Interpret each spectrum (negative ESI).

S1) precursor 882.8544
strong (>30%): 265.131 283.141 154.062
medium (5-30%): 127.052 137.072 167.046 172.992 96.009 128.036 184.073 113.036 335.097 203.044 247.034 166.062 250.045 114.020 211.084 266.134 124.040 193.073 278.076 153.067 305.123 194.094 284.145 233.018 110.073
Low-mass fragments fit 153.067 C7H9N2O2-, 137.072 C7H9N2O-, 128.036 C5H6NO3-, 127.052 C5H7N2O2-, 124.040 C6H6NO2-, 114.020 C4H4NO3-, 113.036 C4H5N2O2-, 110.073 C5H8N3-, 96.009 C4H2NO2-. Collision energy 50.

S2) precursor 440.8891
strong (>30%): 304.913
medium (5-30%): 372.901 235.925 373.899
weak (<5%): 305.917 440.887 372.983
Likely inorganic or metal-containing ion. Collision energy 10.

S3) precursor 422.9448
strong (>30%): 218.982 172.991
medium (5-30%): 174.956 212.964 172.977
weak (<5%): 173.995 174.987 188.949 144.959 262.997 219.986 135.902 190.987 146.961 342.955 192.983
Likely inorganic or metal-containing ion. Collision energy 30.

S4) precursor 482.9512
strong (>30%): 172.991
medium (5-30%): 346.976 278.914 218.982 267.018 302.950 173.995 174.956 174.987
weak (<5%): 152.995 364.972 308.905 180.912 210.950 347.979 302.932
Likely inorganic or metal-containing ion. Collision energy 30.

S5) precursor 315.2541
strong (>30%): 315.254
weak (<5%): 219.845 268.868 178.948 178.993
Best ion formula, uncertain: C18H35O4-. Collision energy 10.

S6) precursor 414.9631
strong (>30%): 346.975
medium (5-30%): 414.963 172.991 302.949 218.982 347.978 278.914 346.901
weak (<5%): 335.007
Likely inorganic or metal-containing ion. Collision energy 10.

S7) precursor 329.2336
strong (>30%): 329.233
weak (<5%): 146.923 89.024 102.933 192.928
Best ion formula, uncertain: C18H33O5-. Collision energy 20.

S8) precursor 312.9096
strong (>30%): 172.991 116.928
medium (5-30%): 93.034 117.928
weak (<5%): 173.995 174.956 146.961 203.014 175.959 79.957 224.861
Likely inorganic or metal-containing ion. Collision energy 30.

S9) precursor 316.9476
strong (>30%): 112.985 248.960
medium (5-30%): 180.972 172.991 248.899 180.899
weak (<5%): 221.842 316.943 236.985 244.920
Reads as salt cluster ion (C5HO6F6Na2-). Collision energy 10.

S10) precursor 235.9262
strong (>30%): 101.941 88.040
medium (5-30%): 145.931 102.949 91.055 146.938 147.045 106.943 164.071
Likely inorganic or metal-containing ion. Collision energy 30.

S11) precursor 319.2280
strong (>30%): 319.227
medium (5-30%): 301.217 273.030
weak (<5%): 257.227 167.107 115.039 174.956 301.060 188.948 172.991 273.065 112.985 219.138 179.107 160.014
Ion C20H31O3-, likely [M-H]- of C20H32O3; structure open. Likely class: Fatty Acyls. Collision energy 10.
Peak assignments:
319.227 precursor
301.217 C20H29O2- loss of H2O
257.227 C19H29- loss of CH2O3
219.138 C14H19O2-
179.107 C11H15O2-
167.107 C10H15O2-
115.039 C5H7O3-

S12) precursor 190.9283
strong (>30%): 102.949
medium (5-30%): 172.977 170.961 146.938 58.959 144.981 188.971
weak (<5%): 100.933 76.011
Likely inorganic or metal-containing ion. Collision energy 20.

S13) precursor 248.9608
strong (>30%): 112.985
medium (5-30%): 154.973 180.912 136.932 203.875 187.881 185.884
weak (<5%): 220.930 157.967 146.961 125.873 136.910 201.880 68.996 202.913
Likely inorganic or metal-containing ion. Collision energy 20.

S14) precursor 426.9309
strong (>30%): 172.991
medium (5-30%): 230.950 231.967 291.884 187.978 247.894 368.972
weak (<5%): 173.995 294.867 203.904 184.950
Likely inorganic or metal-containing ion. Collision energy 25.

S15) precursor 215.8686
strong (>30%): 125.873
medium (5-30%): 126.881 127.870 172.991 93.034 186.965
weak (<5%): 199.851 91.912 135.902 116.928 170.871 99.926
Likely inorganic or metal-containing ion. Collision energy 30.

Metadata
Study organism: Homo sapiens
Data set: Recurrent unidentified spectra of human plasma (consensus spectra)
